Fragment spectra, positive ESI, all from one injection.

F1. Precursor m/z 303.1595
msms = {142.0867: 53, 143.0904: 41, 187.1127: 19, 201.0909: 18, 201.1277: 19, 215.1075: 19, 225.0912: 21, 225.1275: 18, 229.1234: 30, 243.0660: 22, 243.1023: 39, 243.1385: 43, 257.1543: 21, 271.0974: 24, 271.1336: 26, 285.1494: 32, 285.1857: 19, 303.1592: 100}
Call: The ion is C18H23O4+. RT = 294 s.
Fragment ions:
  303.1592 C18H23O4+ precursor
  285.1494 C18H21O3+ loss of H2O
  271.1336 C17H19O3+ loss of CH4O
  257.1543 C17H21O2+ loss of CH2O2
  243.1385 C16H19O2+ loss of C2H4O2
  243.1023 C15H15O3+ loss of C3H8O
  229.1234 C15H17O2+ loss of C3H6O2
  225.1275 C16H17O+ loss of C2H6O3
  225.0912 C15H13O2+ loss of C3H10O2
  215.1075 C14H15O2+ loss of C4H8O2
  201.1277 C14H17O+
  201.0909 C13H13O2+
  187.1127 C13H15O+

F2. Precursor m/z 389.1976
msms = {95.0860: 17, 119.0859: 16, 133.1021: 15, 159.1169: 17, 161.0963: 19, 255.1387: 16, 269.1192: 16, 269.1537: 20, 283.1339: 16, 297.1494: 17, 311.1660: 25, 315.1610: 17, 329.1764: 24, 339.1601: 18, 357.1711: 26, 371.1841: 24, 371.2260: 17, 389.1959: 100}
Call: Likely formula C22H28O6 ([M+H]+, ion C22H29O6+). RT = 297 s.
Fragment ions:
  389.1959 C22H29O6+ precursor
  357.1711 C21H25O5+ loss of CH4O
  339.1601 C21H23O4+ loss of CH6O2
  329.1764 C20H25O4+ loss of C2H4O2
  315.1610 C19H23O4+ loss of C3H6O2
  311.1660 C20H23O3+ loss of C2H6O3
  297.1494 C19H21O3+ loss of C3H8O3
  283.1339 C18H19O3+
  269.1537 C18H21O2+
  269.1192 C17H17O3+
  255.1387 C17H19O2+
  161.0963 C11H13O+
  159.1169 C12H15+
  133.1021 C10H13+
  119.0859 C9H11+
  95.0860 C7H11+

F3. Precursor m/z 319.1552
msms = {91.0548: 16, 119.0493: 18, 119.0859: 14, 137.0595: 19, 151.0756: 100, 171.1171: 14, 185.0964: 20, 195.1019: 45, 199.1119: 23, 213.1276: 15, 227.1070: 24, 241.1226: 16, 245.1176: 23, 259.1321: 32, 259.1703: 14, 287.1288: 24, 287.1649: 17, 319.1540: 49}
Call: Likely Erianin, COc1ccc(CCc2cc(OC)c(OC)c(OC)c2)cc1O or a close isomer (C18H22O5, [M+H]+). Likely class: Stilbenes. RT = 299 s.
Structure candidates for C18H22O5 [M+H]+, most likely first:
  Erianin, COc1ccc(CCc2cc(OC)c(OC)c(OC)c2)cc1O: 0.12
  something else: 0.88
Fragment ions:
  319.1540 C18H23O5+ precursor
  287.1288 C17H19O4+ loss of CH4O
  245.1176 C15H17O3+ loss of C3H6O2
  241.1226 C16H17O2+ loss of C2H6O3
  227.1070 C15H15O2+ loss of C3H8O3
  213.1276 C15H17O+
  199.1119 C14H15O+
  195.1019 C11H15O3+
  185.0964 C13H13O+
  171.1171 C13H15+
  151.0756 C9H11O2+
  137.0595 C8H9O2+
  119.0859 C9H11+
  119.0493 C8H7O+
  91.0548 C7H7+

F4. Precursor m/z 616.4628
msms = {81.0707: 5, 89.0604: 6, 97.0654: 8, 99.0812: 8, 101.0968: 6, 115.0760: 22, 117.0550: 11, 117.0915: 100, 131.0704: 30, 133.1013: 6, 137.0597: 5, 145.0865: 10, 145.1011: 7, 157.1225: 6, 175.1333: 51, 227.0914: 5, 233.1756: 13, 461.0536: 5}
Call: Likely PPG (10), CC(O)COC(C)COC(C)COC(C)COC(C)COC(C)COC(C)COC(C)COC(C)COC(C)CO or a close isomer (C30H62O11, [M+NH4]+). Likely class: Organooxygen compounds. RT = 300 s.
Structure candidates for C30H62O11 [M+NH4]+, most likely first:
  PPG (10), CC(O)COC(C)COC(C)COC(C)COC(C)COC(C)COC(C)COC(C)COC(C)COC(C)CO: 0.39
  CC(O)COC(C)COC(C)COC(C)COC(C)COCC(C)OCC(C)OCC(C)OCC(C)OCC(C)O: 0.10
  something else: 0.51
Fragment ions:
  233.1756 C12H25O4+
  227.0914 C11H15O5+
  175.1333 C9H19O3+
  157.1225 C9H17O2+
  145.1011 C11H13+
  145.0865 C7H13O3+
  137.0597 C8H9O2+
  133.1013 C10H13+
  131.0704 C6H11O3+
  117.0915 C6H13O2+
  117.0550 C5H9O3+
  115.0760 C6H11O2+
  101.0968 C6H13O+
  99.0812 C6H11O+
  97.0654 C6H9O+
  89.0604 C4H9O2+
  81.0707 C6H9+

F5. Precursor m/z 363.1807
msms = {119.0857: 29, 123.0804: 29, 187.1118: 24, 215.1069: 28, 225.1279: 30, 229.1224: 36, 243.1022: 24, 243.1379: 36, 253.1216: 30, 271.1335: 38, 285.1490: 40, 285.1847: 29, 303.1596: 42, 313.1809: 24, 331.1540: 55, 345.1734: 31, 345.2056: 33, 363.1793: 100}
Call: Likely formula C20H26O6 ([M+H]+, ion C20H27O6+). RT = 301 s.
Fragment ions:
  363.1793 C20H27O6+ precursor
  345.1734 C20H25O5+ loss of H2O
  331.1540 C19H23O5+ loss of CH4O
  303.1596 C18H23O4+ loss of C2H4O2
  285.1847 C19H25O2+ loss of CH2O4
  285.1490 C18H21O3+ loss of C2H6O3
  271.1335 C17H19O3+ loss of C3H8O3
  243.1379 C16H19O2+
  243.1022 C15H15O3+
  229.1224 C15H17O2+
  225.1279 C16H17O+
  215.1069 C14H15O2+
  187.1118 C13H15O+
  123.0804 C8H11O+
  119.0857 C9H11+

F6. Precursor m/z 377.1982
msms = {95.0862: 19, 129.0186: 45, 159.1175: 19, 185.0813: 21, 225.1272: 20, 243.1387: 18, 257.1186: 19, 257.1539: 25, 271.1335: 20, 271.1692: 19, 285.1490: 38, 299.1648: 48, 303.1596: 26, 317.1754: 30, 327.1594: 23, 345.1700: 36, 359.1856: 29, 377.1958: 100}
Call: Likely formula C21H28O6 ([M+H]+, ion C21H29O6+). RT = 302 s.
Fragment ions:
  377.1958 C21H29O6+ precursor
  359.1856 C21H27O5+ loss of H2O
  345.1700 C20H25O5+ loss of CH4O
  327.1594 C20H23O4+ loss of CH6O2
  317.1754 C19H25O4+ loss of C2H4O2
  303.1596 C18H23O4+ loss of C3H6O2
  299.1648 C19H23O3+ loss of C2H6O3
  285.1490 C18H21O3+ loss of C3H8O3
  271.1692 C18H23O2+
  271.1335 C17H19O3+
  257.1539 C17H21O2+
  257.1186 C16H17O3+
  243.1387 C16H19O2+
  225.1272 C16H17O+
  185.0813 C9H13O4+
  159.1175 C12H15+
  129.0186 C5H5O4+
  95.0862 C7H11+

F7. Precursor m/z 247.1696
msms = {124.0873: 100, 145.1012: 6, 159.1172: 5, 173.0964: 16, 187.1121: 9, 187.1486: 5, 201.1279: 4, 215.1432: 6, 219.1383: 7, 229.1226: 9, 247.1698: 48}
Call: The ion is C16H23O2+. RT = 304 s

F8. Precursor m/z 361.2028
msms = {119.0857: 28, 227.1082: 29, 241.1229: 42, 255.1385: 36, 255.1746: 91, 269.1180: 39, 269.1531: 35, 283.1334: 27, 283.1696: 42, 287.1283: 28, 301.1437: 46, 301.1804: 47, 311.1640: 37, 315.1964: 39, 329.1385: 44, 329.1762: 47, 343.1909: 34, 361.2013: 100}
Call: Likely formula C21H28O5 ([M+H]+, ion C21H29O5+). RT = 304 s.
Structure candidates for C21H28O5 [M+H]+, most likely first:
  sarcrassin E, COC(=O)C1=CC=C(C(C)C)CCC2=CCCC(C)(OC2=O)C(=O)CC1: 0.18
  something else: 0.82
Fragment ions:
  361.2013 C21H29O5+ precursor
  343.1909 C21H27O4+ loss of H2O
  329.1762 C20H25O4+ loss of CH4O
  315.1964 C20H27O3+ loss of CH2O2
  311.1640 C20H23O3+ loss of CH6O2
  301.1804 C19H25O3+ loss of C2H4O2
  301.1437 C18H21O4+ loss of C3H8O
  287.1283 C17H19O4+ loss of C4H10O
  283.1696 C19H23O2+ loss of C2H6O3
  283.1334 C18H19O3+ loss of C3H10O2
  269.1531 C18H21O2+ loss of C3H8O3
  255.1746 C18H23O+
  255.1385 C17H19O2+
  241.1229 C16H17O2+
  227.1082 C15H15O2+
  119.0857 C9H11+

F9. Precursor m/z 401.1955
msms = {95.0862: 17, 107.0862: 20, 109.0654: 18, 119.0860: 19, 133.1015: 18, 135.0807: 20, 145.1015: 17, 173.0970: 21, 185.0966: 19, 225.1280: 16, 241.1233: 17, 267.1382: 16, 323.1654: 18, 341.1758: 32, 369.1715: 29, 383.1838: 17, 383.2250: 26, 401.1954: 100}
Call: Ion formula probably C23H29O6+. RT = 307 s.
Fragment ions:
  401.1954 C23H29O6+ precursor
  369.1715 C22H25O5+ loss of CH4O
  341.1758 C21H25O4+ loss of C2H4O2
  323.1654 C21H23O3+ loss of C2H6O3
  267.1382 C18H19O2+
  241.1233 C16H17O2+
  225.1280 C16H17O+
  185.0966 C13H13O+
  173.0970 C12H13O+
  145.1015 C11H13+
  135.0807 C9H11O+
  133.1015 C10H13+
  119.0860 C9H11+
  109.0654 C7H9O+
  107.0862 C8H11+
  95.0862 C7H11+

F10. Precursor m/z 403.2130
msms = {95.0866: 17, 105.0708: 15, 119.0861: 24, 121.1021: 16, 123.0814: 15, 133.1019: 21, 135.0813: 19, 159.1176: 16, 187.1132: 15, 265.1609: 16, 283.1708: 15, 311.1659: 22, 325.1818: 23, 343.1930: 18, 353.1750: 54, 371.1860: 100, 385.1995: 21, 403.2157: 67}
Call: The ion is C23H31O6+. A better scan would help confirm this. RT = 307 s.
Fragment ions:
  403.2157 C23H31O6+ precursor
  371.1860 C22H27O5+ loss of CH4O
  353.1750 C22H25O4+ loss of CH6O2
  343.1930 C21H27O4+ loss of C2H4O2
  325.1818 C21H25O3+ loss of C2H6O3
  311.1659 C20H23O3+ loss of C3H8O3
  283.1708 C19H23O2+
  265.1609 C19H21O+
  187.1132 C13H15O+
  159.1176 C12H15+
  135.0813 C9H11O+
  133.1019 C10H13+
  123.0814 C8H11O+
  121.1021 C9H13+
  119.0861 C9H11+
  105.0708 C8H9+
  95.0866 C7H11+

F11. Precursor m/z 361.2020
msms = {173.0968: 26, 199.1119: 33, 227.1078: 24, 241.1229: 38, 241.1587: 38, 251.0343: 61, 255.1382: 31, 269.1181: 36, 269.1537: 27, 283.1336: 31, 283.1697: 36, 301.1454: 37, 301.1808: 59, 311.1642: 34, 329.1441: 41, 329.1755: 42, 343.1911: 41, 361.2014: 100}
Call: The ion is C21H29O5+. RT = 309 s.
Fragment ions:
  361.2014 C21H29O5+ precursor
  343.1911 C21H27O4+ loss of H2O
  329.1755 C20H25O4+ loss of CH4O
  311.1642 C20H23O3+ loss of CH6O2
  301.1808 C19H25O3+ loss of C2H4O2
  301.1454 C18H21O4+ loss of C3H8O
  283.1697 C19H23O2+ loss of C2H6O3
  283.1336 C18H19O3+ loss of C3H10O2
  269.1537 C18H21O2+ loss of C3H8O3
  255.1382 C17H19O2+
  241.1587 C17H21O+
  241.1229 C16H17O2+
  227.1078 C15H15O2+
  199.1119 C14H15O+
  173.0968 C12H13O+

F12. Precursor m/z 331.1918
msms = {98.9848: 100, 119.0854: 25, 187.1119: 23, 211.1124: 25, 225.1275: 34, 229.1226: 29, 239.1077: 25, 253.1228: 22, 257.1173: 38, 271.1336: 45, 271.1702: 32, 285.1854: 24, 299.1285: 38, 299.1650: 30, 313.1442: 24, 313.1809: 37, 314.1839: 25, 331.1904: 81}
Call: Ion formula probably C20H27O4+. A better scan would help confirm this. RT = 311 s.
Fragment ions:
  331.1904 C20H27O4+ precursor
  313.1809 C20H25O3+ loss of H2O
  299.1650 C19H23O3+ loss of CH4O
  285.1854 C19H25O2+ loss of CH2O2
  271.1702 C18H23O2+ loss of C2H4O2
  271.1336 C17H19O3+ loss of C3H8O
  257.1173 C16H17O3+ loss of C4H10O
  253.1228 C17H17O2+ loss of C3H10O2
  229.1226 C15H17O2+
  225.1275 C16H17O+
  211.1124 C15H15O+
  187.1119 C13H15O+
  119.0854 C9H11+

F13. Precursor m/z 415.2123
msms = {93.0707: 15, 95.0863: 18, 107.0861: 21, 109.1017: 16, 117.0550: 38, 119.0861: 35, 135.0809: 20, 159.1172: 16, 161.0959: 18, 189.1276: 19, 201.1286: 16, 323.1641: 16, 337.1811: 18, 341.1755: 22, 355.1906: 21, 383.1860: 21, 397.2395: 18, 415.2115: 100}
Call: Likely Eplerenone, COC(=O)C1CC2=CC(=O)CCC2(C)C23OC2CC2(C)C(CCC24CCC(=O)O4)C13 (C24H30O6, [M+H]+). RT = 311 s.
Structure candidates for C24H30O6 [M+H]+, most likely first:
  Eplerenone, COC(=O)C1CC2=CC(=O)CCC2(C)C23OC2CC2(C)C(CCC24CCC(=O)O4)C13: 0.77
  COC(=O)C1CC2=CC(=O)CCC2(C)C2C3OC3C3(C)C(CCC34CCC(=O)O4)C12: 0.05
  something else: 0.18
Fragment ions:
  415.2115 C24H31O6+ precursor
  383.1860 C23H27O5+ loss of CH4O
  355.1906 C22H27O4+ loss of C2H4O2
  341.1755 C21H25O4+ loss of C3H6O2
  337.1811 C22H25O3+ loss of C2H6O3
  323.1641 C21H23O3+ loss of C3H8O3
  201.1286 C14H17O+
  189.1276 C13H17O+
  161.0959 C11H13O+
  159.1172 C12H15+
  135.0809 C9H11O+
  119.0861 C9H11+
  117.0550 C5H9O3+
  109.1017 C8H13+
  107.0861 C8H11+
  95.0863 C7H11+
  93.0707 C7H9+

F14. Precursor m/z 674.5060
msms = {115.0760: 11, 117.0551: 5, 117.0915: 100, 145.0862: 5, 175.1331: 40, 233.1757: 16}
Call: Likely PPG (11), CC(O)COC(C)COC(C)COC(C)COC(C)COC(C)COC(C)COC(C)COC(C)COC(C)COC(C)CO (C33H68O12, [M+NH4]+). Likely class: Organooxygen compounds. RT = 312 s.
Structure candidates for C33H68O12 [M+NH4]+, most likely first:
  PPG (11), CC(O)COC(C)COC(C)COC(C)COC(C)COC(C)COC(C)COC(C)COC(C)COC(C)COC(C)CO: 0.70
  something else: 0.30
Fragment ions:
  233.1757 C12H25O4+
  175.1331 C9H19O3+
  145.0862 C7H13O3+
  117.0915 C6H13O2+
  117.0551 C5H9O3+
  115.0760 C6H11O2+

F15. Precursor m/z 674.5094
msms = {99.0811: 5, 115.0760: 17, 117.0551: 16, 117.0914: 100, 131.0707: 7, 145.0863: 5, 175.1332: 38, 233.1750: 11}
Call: Tentatively PPG (11), CC(O)COC(C)COC(C)COC(C)COC(C)COC(C)COC(C)COC(C)COC(C)COC(C)COC(C)CO (C33H68O12, [M+NH4]+). Likely class: Organooxygen compounds. RT = 312 s.
Structure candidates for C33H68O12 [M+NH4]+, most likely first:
  PPG (11), CC(O)COC(C)COC(C)COC(C)COC(C)COC(C)COC(C)COC(C)COC(C)COC(C)COC(C)CO: 0.69
  something else: 0.31
Fragment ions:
  233.1750 C12H25O4+
  175.1332 C9H19O3+
  145.0863 C7H13O3+
  131.0707 C6H11O3+
  117.0914 C6H13O2+
  117.0551 C5H9O3+
  115.0760 C6H11O2+
  99.0811 C6H11O+

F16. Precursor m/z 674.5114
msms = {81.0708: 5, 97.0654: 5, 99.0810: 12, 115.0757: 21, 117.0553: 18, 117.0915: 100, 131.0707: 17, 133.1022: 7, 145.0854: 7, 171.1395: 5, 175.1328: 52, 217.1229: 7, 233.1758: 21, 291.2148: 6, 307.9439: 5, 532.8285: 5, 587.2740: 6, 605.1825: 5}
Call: Tentatively PPG (11), CC(O)COC(C)COC(C)COC(C)COC(C)COC(C)COC(C)COC(C)COC(C)COC(C)COC(C)CO (C33H68O12, [M+NH4]+). Likely class: Organooxygen compounds. RT = 314 s.
Structure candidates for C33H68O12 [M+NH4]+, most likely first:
  PPG (11), CC(O)COC(C)COC(C)COC(C)COC(C)COC(C)COC(C)COC(C)COC(C)COC(C)COC(C)CO: 0.68
  something else: 0.32
Fragment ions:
  233.1758 C12H25O4+
  217.1229 C14H17O2+
  175.1328 C9H19O3+
  171.1395 C10H19O2+
  133.1022 C10H13+
  131.0707 C6H11O3+
  117.0915 C6H13O2+
  117.0553 C5H9O3+
  115.0757 C6H11O2+
  99.0810 C6H11O+
  97.0654 C6H9O+
  81.0708 C6H9+

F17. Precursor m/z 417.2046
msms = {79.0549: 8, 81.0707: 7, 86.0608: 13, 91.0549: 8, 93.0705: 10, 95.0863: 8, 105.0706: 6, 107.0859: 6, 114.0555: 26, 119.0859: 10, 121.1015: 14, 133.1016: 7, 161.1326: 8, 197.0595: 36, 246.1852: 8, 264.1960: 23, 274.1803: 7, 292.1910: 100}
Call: Fragments with one fitting formula: 161.1326 C12H17+, 133.1016 C10H13+, 121.1015 C9H13+, 119.0859 C9H11+, 114.0555 C5H8NO2+, 107.0859 C8H11+, 105.0706 C8H9+, 95.0863 C7H11+, 93.0705 C7H9+, 91.0549 C7H7+, 86.0608 C4H8NO+, 81.0707 C6H9+, 79.0549 C6H7+. Formula candidates: C22H29N2O6+ 0.20. RT = 324 s

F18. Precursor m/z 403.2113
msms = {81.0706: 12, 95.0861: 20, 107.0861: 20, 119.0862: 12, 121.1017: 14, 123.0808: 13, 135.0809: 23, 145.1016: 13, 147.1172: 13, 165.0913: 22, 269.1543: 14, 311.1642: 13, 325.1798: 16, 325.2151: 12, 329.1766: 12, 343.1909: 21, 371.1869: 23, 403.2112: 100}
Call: Ion formula probably C23H31O6+. RT = 330 s.
Fragment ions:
  403.2112 C23H31O6+ precursor
  371.1869 C22H27O5+ loss of CH4O
  343.1909 C21H27O4+ loss of C2H4O2
  329.1766 C20H25O4+ loss of C3H6O2
  325.1798 C21H25O3+ loss of C2H6O3
  311.1642 C20H23O3+ loss of C3H8O3
  269.1543 C18H21O2+
  165.0913 C10H13O2+
  147.1172 C11H15+
  145.1016 C11H13+
  135.0809 C9H11O+
  123.0808 C8H11O+
  121.1017 C9H13+
  119.0862 C9H11+
  107.0861 C8H11+
  95.0861 C7H11+
  81.0706 C6H9+

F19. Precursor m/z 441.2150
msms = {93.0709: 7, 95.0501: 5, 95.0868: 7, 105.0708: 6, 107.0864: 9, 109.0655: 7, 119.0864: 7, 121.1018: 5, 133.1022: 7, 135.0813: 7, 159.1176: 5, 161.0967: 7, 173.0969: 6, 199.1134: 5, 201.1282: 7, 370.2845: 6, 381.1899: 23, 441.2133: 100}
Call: Fragments with one fitting formula: 159.1176 C12H15+, 133.1022 C10H13+, 121.1018 C9H13+, 119.0864 C9H11+, 107.0864 C8H11+, 105.0708 C8H9+, 95.0868 C7H11+, 95.0501 C6H7O+, 93.0709 C7H9+. RT = 331 s

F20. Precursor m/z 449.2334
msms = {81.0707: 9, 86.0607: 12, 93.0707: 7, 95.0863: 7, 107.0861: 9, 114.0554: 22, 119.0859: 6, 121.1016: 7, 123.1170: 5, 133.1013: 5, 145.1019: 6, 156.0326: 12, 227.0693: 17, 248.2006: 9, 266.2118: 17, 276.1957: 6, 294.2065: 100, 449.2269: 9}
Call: Fragments with one fitting formula: 145.1019 C11H13+, 133.1013 C10H13+, 123.1170 C9H15+, 121.1016 C9H13+, 119.0859 C9H11+, 114.0554 C5H8NO2+, 107.0861 C8H11+, 95.0863 C7H11+, 93.0707 C7H9+, 86.0607 C4H8NO+, 81.0707 C6H9+. RT = 343 s

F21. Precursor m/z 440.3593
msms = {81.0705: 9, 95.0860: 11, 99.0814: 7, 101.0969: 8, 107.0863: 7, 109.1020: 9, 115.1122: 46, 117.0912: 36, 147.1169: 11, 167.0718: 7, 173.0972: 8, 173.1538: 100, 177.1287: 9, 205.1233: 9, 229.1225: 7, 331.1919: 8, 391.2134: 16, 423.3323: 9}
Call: Ion formula probably C22H50NO7+. RT = 345 s.
Structure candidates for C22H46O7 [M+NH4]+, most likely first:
  CCCCOCC(C)OCC(C)OCC(C)OCC(C)OCC(C)OCC(C)O: 0.05
  CC(C)COC(C)COC(C)COC(C)COC(C)COC(C)COC(C)CO: 0.05
  CCCCOC(C)COC(C)COC(C)COC(C)COC(C)COC(C)CO: 0.03
  something else: 0.87
Fragment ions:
  423.3323 C22H47O7+ loss of NH3
  205.1233 C13H17O2+
  177.1287 C12H17O+
  173.1538 C10H21O2+
  173.0972 C12H13O+
  167.0718 C9H11O3+
  147.1169 C11H15+
  117.0912 C6H13O2+
  115.1122 C7H15O+
  109.1020 C8H13+
  107.0863 C8H11+
  101.0969 C6H13O+
  99.0814 C6H11O+
  95.0860 C7H11+
  81.0705 C6H9+

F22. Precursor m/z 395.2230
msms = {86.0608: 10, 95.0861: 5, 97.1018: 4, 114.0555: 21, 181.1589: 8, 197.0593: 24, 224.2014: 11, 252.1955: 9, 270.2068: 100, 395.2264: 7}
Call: Ion formula probably C25H31O4+. A better scan would help confirm this. Much of the strong signal is not assigned to this ion. RT = 349 s

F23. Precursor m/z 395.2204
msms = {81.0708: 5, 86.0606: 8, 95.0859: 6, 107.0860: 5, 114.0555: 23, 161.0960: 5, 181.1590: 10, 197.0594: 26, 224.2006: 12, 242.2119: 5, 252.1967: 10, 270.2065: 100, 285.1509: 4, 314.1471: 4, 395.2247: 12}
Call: Ion formula probably C25H31O4+. A better scan would help confirm this. Much of the strong signal is not assigned to this ion. RT = 350 s

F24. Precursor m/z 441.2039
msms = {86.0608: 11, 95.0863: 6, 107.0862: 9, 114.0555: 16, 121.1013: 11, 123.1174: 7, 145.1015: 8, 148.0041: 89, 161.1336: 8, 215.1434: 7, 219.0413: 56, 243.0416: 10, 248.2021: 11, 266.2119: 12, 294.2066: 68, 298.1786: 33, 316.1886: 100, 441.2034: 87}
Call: Fragments with one fitting formula: 161.1336 C12H17+, 145.1015 C11H13+, 123.1174 C9H15+, 121.1013 C9H13+, 114.0555 C5H8NO2+, 107.0862 C8H11+, 95.0863 C7H11+, 86.0608 C4H8NO+. RT = 361 s

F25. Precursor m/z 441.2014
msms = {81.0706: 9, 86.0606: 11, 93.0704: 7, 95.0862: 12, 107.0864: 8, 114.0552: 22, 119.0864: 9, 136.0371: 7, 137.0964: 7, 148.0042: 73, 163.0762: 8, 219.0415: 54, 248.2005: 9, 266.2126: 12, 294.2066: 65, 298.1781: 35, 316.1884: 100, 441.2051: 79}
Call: Fragments with one fitting formula: 119.0864 C9H11+, 114.0552 C5H8NO2+, 107.0864 C8H11+, 95.0862 C7H11+, 93.0704 C7H9+, 86.0606 C4H8NO+, 81.0706 C6H9+. RT = 361 s

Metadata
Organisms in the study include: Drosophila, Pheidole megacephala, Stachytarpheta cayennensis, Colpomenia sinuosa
Instrument: Q Exactive
Preparation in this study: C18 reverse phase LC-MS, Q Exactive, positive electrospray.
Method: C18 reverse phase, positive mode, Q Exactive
Latitude and longitude as deposited: 21.63 N, 158.05 W
Extract: methanol (100%)
Material: seawater dissolved organic matter
Study: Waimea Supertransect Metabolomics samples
